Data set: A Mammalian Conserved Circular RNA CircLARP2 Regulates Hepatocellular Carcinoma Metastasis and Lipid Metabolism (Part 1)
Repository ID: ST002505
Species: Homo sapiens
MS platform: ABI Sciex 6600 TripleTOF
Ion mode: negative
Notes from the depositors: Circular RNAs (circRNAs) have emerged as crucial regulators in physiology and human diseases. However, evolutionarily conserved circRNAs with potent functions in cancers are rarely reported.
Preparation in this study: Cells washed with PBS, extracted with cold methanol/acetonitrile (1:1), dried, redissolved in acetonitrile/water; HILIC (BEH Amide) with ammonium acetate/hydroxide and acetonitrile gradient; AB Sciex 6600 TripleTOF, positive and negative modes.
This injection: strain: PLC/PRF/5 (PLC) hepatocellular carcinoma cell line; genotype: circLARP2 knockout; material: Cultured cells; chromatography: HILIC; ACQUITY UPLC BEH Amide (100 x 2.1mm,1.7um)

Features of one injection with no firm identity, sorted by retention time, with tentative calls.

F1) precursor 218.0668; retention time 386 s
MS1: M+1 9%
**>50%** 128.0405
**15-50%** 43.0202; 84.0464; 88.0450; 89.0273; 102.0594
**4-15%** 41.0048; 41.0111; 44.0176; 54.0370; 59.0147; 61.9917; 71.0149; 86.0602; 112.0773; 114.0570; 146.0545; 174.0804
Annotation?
Ion formula probably C8H12NO6-. A better scan would help confirm this. Some main peaks are unassigned, so the spectrum may be mixed.

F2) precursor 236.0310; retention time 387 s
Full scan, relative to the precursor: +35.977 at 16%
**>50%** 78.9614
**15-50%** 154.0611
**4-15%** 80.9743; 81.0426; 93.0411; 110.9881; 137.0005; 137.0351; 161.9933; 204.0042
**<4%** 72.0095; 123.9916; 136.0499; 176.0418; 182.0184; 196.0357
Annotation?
Ion formula probably C5H12NNaO6P-. This ion alone may not settle the call. Some main peaks are unassigned, so the spectrum may be mixed.

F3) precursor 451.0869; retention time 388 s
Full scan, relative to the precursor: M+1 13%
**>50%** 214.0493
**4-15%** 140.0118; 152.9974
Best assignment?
Ion formula probably C10H26N2NaO12P2-. This ion alone may not settle the call. Confidence 0.65.

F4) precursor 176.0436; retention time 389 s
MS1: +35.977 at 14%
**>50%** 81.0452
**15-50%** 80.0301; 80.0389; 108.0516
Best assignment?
[M+Na-2H]- of C6H9N3O2, probably histidine, NC(Cc1c[nH]cn1)C(=O)O. Likely class: Carboxylic acids and derivatives. This ion alone may not settle the call. Confidence 0.83.
Fragment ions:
  80.0389 C4H4N2-•
  81.0452 C4H5N2- from *Cc1c[nH]cn1

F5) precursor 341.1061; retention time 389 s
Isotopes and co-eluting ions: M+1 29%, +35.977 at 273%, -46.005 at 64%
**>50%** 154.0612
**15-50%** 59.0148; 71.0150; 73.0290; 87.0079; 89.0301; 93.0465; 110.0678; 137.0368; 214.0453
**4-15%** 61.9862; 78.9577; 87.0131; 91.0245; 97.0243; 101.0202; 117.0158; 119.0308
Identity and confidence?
Small ions: 154.0612 C6H8N3O2-, 87.0079 C3H3O3-, 73.0290 C3H5O2-, 59.0148 C2H3O2-. No confident formula. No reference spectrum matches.

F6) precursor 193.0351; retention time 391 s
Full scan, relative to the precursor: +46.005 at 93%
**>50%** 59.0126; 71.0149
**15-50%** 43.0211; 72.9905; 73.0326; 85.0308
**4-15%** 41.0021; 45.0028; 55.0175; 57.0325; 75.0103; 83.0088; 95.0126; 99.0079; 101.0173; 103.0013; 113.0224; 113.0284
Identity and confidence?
Ion formula probably C6H9O7-. This ion alone may not settle the call.

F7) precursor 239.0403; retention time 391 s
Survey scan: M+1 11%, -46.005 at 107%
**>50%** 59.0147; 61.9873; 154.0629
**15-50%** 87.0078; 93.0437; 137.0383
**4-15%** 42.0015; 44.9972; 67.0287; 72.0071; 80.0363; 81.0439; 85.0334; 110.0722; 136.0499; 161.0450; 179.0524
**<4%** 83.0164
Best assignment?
Ion formula C7H11O9-; adduct and structure open. This ion alone may not settle the call. Some main peaks are unassigned, so the spectrum may be mixed.

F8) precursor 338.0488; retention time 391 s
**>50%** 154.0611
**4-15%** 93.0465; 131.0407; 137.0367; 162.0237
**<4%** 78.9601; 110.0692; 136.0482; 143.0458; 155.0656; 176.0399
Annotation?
Likely formula C10H17N3O6S2 ([M-H]-, ion C10H16N3O6S2-). A better scan would help confirm this. Confidence 0.88.
Fragment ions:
  93.0465 C5H5N2-
  154.0611 C6H8N3O2-
  162.0237 C5H8NO3S-
Chance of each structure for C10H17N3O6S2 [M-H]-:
  0.18 CC(=O)NC(CSSCC(N)C(=O)NCC(=O)O)C(=O)O (in silico)
  0.82 not listed
